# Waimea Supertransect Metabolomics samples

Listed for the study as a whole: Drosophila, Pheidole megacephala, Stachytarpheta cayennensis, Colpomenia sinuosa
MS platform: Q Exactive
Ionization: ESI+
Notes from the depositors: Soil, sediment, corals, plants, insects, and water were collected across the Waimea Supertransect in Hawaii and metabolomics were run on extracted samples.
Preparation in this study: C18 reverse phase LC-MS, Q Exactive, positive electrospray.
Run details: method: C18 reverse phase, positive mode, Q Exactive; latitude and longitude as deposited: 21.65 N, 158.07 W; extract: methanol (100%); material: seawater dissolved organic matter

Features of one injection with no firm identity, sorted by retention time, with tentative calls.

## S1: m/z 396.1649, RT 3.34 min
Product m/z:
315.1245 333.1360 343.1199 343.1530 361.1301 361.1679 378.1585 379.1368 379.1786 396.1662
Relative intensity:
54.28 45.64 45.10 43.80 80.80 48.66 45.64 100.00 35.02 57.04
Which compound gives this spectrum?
Likely formula C19H22O8 ([M+NH4]+, ion C19H26NO8+).
Peak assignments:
396.1662: C19H26NO8+ (precursor)
361.1301: C19H21O7+ (H2O + NH3 lost)
343.1199: C19H19O6+ (2 H2O + NH3 lost)
333.1360: C18H21O6+ (CH5NO2 lost)
315.1245: C18H19O5+ (CH7NO3 lost)

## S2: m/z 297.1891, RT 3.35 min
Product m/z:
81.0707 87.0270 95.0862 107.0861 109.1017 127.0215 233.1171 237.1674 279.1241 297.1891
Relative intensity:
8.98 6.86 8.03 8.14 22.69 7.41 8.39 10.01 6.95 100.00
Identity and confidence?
Low-mass fragments fit 109.1017 C8H13+, 107.0861 C8H11+, 95.0862 C7H11+, 81.0707 C6H9+. Tentative formulas, best first: C17H29O2S+ (score 0.35, explains 67%).

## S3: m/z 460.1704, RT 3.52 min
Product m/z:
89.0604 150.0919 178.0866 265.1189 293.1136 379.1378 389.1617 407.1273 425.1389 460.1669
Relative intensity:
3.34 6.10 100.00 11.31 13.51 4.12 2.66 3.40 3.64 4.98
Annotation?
Low-mass fragments fit 150.0919 C9H12NO+. Tentative formulas, best first: C18H32NNaO9P+ (score 0.08, explains 89%).

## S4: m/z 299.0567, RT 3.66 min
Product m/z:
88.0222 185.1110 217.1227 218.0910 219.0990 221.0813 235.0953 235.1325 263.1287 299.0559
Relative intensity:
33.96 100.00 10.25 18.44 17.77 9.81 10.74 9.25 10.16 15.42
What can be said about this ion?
No confident match or formula.

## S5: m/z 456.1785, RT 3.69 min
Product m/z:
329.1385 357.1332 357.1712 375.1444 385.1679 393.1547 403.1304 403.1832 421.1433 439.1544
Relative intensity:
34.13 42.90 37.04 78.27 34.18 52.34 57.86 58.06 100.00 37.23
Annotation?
Reads as metal adduct ion.

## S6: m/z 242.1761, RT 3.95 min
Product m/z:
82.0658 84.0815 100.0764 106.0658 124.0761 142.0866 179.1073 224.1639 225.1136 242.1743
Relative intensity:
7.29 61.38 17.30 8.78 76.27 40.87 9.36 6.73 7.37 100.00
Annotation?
Tentative formulas, best first: C13H24NO3+ (score 0.84, explains 79%). Assuming C13H24NO3+: main product ions: 179.1073 C11H15O2+, 142.0866 C7H12NO2+, 124.0761 C7H10NO+, 106.0658 C7H8N+, 100.0764 C5H10NO+, 84.0815 C5H10N+, 82.0658 C5H8N+.

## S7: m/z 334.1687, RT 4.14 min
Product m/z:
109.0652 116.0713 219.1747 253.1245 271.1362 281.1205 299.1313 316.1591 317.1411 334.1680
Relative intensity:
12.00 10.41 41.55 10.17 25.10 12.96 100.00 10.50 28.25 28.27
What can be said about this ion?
Likely formula C15H24O5S ([M+NH4]+, ion C15H28NO5S+).
Peak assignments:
334.1680: C15H28NO5S+ (precursor)
316.1591: C15H26NO4S+ (H2O lost)
299.1313: C15H23O4S+ (H2O + NH3 lost)
109.0652: C7H9O+

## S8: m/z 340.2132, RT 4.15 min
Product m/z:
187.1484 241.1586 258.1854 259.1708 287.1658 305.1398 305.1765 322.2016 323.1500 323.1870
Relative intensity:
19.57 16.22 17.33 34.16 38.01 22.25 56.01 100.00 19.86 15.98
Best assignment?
Best ion formula, uncertain: C18H30NO5+.
Peak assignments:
323.1870: C18H27O5+ (NH3 lost)
322.2016: C18H28NO4+ (H2O lost)
305.1765: C18H25O4+ (H2O + NH3 lost)
287.1658: C18H23O3+ (2 H2O + NH3 lost)
259.1708: C17H23O2+ (CH7NO3 lost)
258.1854: C17H24NO+ (CH6O4 lost)
187.1484: C14H19+ (C4H11NO5 lost)
